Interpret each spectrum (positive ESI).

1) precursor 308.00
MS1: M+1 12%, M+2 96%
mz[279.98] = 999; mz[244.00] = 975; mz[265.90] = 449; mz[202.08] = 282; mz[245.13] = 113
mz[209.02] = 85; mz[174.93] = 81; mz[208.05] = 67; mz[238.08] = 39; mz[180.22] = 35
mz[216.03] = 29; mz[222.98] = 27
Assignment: Likely inorganic or metal-containing ion. (p = 0.80). Elutes at 4.4 min. Collision energy 35.

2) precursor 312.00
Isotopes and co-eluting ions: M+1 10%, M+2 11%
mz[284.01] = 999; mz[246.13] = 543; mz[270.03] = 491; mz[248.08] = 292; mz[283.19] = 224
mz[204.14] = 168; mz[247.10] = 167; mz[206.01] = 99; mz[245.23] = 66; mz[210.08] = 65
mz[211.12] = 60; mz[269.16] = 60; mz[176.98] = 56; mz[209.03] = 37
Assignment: Likely inorganic or metal-containing ion. This scan alone may not settle the call. (p = 0.78). Elutes at 4.4 min. Collision energy 35.

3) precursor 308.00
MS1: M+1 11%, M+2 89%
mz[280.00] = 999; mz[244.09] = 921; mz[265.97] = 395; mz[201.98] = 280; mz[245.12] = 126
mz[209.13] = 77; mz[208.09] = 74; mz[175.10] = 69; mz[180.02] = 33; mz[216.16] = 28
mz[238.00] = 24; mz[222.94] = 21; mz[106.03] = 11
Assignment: Likely inorganic or metal-containing ion. This scan alone may not settle the call. (p = 0.78). Elutes at 4.4 min. Collision energy 35.

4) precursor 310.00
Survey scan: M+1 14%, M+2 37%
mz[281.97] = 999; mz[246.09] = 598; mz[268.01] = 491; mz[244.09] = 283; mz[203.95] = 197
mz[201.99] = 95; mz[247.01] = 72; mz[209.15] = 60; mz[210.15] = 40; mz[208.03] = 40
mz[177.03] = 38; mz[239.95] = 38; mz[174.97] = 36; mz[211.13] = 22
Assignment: Likely inorganic or metal-containing ion. This scan alone may not settle the call. (p = 0.78). Elutes at 4.4 min. Collision energy 35.

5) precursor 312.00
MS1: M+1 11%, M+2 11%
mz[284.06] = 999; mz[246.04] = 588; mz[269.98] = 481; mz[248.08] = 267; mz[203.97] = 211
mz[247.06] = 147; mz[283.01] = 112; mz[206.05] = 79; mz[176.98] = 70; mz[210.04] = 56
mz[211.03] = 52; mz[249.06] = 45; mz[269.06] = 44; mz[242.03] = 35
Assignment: Likely inorganic or metal-containing ion. This scan alone may not settle the call. (p = 0.78). Elutes at 4.4 min. Collision energy 35.

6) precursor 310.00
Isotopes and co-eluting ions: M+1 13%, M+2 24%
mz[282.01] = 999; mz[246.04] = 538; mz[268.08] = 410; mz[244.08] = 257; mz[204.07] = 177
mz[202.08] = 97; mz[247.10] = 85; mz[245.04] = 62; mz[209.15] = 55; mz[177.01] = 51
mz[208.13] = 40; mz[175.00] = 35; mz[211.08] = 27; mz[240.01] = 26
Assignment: Likely inorganic or metal-containing ion. This scan alone may not settle the call. (p = 0.78). Elutes at 4.4 min. Collision energy 35.

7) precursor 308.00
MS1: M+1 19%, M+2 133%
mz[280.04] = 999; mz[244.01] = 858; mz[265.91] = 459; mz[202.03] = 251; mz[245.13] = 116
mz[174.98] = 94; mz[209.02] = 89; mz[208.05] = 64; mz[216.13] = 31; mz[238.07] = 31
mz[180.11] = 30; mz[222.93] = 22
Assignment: Likely inorganic or metal-containing ion. This scan alone may not settle the call. (p = 0.78). Elutes at 4.4 min. Collision energy 35.

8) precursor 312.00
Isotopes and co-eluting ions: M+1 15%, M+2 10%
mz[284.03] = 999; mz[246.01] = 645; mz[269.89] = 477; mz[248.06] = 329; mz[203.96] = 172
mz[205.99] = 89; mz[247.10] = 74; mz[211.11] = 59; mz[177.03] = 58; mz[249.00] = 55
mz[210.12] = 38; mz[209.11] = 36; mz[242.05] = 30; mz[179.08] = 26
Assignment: Likely inorganic or metal-containing ion. This scan alone may not settle the call. (p = 0.78). Elutes at 4.4 min. Collision energy 35.

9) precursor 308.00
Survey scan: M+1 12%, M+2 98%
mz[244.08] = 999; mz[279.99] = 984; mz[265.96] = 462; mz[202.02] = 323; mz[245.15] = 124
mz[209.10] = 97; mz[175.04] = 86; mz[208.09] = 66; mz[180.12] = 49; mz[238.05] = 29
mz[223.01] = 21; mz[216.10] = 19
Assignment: Likely inorganic or metal-containing ion. This scan alone may not settle the call. (p = 0.78). Elutes at 4.4 min. Collision energy 35.

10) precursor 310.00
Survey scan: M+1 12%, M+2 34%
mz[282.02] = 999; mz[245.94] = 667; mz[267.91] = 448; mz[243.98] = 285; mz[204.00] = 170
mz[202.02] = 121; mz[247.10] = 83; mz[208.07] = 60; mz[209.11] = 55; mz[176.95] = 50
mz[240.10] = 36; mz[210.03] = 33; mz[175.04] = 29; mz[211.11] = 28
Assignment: Likely inorganic or metal-containing ion. This scan alone may not settle the call. (p = 0.78). Elutes at 4.4 min. Collision energy 35.

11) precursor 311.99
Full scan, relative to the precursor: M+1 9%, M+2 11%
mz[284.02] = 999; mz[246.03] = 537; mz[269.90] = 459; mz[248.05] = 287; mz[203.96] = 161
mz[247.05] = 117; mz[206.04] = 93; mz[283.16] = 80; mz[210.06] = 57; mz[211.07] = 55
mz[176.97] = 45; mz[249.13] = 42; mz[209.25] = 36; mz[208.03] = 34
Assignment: Likely inorganic or metal-containing ion. This scan alone may not settle the call. (p = 0.78). Elutes at 4.5 min. Collision energy 35.

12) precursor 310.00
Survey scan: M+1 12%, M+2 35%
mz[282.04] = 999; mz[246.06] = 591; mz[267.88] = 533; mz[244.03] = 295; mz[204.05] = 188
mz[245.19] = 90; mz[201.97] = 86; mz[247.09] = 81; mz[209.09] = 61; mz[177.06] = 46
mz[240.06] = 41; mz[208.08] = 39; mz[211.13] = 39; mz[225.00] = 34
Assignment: Likely inorganic or metal-containing ion. This scan alone may not settle the call. (p = 0.78). Elutes at 4.5 min. Collision energy 35.

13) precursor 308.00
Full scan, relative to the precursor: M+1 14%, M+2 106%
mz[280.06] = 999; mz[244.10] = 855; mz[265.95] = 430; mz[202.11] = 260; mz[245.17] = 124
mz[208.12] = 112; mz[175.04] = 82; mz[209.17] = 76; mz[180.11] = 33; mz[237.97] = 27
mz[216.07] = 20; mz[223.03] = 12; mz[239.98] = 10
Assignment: Likely inorganic or metal-containing ion. This scan alone may not settle the call. (p = 0.78). Elutes at 4.5 min. Collision energy 35.

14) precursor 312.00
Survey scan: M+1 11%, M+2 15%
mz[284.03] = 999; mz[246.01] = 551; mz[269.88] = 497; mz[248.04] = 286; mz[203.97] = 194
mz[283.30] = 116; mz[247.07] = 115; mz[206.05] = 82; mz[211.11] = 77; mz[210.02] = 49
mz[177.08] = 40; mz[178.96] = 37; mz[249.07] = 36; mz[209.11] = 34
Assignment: Likely inorganic or metal-containing ion. This scan alone may not settle the call. (p = 0.78). Elutes at 4.5 min. Collision energy 35.

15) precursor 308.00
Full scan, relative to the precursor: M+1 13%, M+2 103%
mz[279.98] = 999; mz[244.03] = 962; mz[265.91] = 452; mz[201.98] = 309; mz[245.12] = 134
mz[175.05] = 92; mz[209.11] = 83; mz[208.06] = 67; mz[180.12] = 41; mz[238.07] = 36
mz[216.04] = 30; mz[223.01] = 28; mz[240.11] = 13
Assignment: Likely inorganic or metal-containing ion. (p = 0.80). Elutes at 4.5 min. Collision energy 35.

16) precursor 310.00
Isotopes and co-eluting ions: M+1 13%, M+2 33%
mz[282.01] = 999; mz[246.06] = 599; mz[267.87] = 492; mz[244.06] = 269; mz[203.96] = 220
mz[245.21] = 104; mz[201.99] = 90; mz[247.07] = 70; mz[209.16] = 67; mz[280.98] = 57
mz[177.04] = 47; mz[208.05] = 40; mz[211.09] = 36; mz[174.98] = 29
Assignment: Likely inorganic or metal-containing ion. This scan alone may not settle the call. (p = 0.78). Elutes at 4.5 min. Collision energy 35.

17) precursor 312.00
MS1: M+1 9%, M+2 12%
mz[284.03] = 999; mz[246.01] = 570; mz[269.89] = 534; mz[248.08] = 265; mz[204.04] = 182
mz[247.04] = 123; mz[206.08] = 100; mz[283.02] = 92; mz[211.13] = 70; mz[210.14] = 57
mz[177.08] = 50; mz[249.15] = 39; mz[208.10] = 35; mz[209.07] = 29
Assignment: Likely inorganic or metal-containing ion. This scan alone may not settle the call. (p = 0.78). Elutes at 4.5 min. Collision energy 35.

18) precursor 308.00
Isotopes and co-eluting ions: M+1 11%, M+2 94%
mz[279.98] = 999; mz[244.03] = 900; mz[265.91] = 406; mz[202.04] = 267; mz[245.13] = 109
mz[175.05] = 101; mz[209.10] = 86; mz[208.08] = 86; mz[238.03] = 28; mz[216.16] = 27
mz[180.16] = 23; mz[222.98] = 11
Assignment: Likely inorganic or metal-containing ion. This scan alone may not settle the call. (p = 0.78). Elutes at 4.5 min. Collision energy 35.

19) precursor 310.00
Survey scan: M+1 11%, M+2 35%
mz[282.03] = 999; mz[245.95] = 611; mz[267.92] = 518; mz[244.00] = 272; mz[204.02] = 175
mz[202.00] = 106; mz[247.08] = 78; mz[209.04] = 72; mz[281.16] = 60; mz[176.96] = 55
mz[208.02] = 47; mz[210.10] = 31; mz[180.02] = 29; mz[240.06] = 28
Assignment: Likely inorganic or metal-containing ion. This scan alone may not settle the call. (p = 0.78). Elutes at 4.5 min. Collision energy 35.

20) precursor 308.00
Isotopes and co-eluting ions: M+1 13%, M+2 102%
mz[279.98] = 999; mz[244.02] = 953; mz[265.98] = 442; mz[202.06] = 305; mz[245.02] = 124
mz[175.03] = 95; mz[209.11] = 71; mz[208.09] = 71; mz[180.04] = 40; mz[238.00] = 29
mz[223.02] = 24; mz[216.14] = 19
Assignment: Likely inorganic or metal-containing ion. This scan alone may not settle the call. (p = 0.78). Elutes at 4.5 min. Collision energy 35.

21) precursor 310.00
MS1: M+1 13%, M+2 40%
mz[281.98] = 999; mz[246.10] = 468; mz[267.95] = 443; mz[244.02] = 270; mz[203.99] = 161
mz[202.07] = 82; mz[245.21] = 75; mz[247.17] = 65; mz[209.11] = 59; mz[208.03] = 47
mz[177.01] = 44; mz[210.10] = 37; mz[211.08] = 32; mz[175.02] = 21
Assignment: Likely inorganic or metal-containing ion. This scan alone may not settle the call. (p = 0.78). Elutes at 4.5 min. Collision energy 35.

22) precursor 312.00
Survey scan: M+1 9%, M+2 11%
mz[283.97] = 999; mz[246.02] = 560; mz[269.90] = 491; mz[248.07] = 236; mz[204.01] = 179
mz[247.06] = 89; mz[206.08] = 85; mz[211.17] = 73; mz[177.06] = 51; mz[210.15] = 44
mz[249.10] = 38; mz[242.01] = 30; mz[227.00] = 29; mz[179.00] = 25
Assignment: Likely inorganic or metal-containing ion. This scan alone may not settle the call. (p = 0.78). Elutes at 4.6 min. Collision energy 35.

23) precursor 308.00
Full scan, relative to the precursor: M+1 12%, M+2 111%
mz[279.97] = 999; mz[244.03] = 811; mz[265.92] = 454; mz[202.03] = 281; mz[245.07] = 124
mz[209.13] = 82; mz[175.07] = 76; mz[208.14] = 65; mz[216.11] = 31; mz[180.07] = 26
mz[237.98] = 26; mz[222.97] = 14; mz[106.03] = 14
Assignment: Likely inorganic or metal-containing ion. This scan alone may not settle the call. (p = 0.78). Elutes at 4.6 min. Collision energy 35.

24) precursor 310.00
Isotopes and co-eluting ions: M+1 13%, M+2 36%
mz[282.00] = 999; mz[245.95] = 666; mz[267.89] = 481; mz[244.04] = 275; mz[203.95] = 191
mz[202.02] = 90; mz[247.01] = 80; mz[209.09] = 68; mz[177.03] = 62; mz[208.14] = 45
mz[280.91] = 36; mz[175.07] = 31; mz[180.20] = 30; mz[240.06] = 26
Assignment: Likely inorganic or metal-containing ion. This scan alone may not settle the call. (p = 0.78). Elutes at 4.6 min. Collision energy 35.

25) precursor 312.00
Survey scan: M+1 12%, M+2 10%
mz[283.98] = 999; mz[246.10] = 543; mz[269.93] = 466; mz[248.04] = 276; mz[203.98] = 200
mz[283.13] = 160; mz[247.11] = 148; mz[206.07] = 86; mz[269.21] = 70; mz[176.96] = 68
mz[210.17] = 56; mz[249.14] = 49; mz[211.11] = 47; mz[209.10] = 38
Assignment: Likely inorganic or metal-containing ion. This scan alone may not settle the call. (p = 0.78). Elutes at 4.6 min. Collision energy 35.

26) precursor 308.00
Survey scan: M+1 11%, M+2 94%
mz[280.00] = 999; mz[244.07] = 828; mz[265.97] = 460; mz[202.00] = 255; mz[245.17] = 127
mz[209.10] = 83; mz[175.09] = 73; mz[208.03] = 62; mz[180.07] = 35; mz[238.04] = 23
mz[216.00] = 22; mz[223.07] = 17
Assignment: Likely inorganic or metal-containing ion. This scan alone may not settle the call. (p = 0.78). Elutes at 4.6 min. Collision energy 35.

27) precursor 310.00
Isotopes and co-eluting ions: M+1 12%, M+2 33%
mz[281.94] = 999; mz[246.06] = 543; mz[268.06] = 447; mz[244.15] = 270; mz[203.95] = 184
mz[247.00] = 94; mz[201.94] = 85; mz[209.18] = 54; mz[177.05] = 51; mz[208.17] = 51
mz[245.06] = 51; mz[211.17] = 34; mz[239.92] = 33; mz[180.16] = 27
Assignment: Likely inorganic or metal-containing ion. This scan alone may not settle the call. (p = 0.78). Elutes at 4.6 min. Collision energy 35.

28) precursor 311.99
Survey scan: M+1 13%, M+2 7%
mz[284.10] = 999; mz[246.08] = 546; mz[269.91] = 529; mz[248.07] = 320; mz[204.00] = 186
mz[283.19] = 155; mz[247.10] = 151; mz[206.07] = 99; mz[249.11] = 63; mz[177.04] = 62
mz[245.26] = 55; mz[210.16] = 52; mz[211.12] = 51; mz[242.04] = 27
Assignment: Likely inorganic or metal-containing ion. This scan alone may not settle the call. (p = 0.78). Elutes at 4.6 min. Collision energy 35.

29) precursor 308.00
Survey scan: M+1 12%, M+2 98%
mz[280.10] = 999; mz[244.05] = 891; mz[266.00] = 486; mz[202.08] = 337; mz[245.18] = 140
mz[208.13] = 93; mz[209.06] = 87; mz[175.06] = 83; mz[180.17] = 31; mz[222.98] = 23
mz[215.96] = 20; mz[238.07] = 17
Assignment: Likely inorganic or metal-containing ion. This scan alone may not settle the call. (p = 0.78). Elutes at 4.6 min. Collision energy 35.

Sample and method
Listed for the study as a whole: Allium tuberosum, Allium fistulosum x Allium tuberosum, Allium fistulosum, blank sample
Mass spectrometer: LTQ-FT (Thermo Fisher Scientific)
Sample: tissue: leaf; cultivar: Nakamidori; organism: Allium fistulosum x Allium tuberosum
Title: Comaparaive metabolite analysis of three Allium species
Accession: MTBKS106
